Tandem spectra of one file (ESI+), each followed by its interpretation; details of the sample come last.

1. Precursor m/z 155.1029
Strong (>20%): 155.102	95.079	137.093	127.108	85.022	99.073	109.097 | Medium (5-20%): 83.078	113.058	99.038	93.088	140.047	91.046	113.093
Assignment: Neutral losses: CO to 127.108, C2H2O to 113.093, CH2O2 to 109.097. Eluted at 3.1 min.

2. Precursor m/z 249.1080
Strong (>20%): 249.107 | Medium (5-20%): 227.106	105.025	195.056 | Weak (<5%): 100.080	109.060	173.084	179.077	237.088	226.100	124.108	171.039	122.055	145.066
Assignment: Ion formula C12H18NaO4+; adduct and structure open. Another ion of the same compound would help confirm this. Eluted at 3.1 min.

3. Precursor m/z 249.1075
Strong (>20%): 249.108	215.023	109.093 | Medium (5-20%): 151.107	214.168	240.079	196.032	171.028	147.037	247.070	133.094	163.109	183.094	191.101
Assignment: Tentative composition C12H18NaO4+. Another ion of the same compound would help confirm this. Eluted at 3.2 min.

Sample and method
Source: Homo sapiens
Acquired on: maXis
Material: skin
Clinical group: healthy
Title: DrugMetabolism
Repository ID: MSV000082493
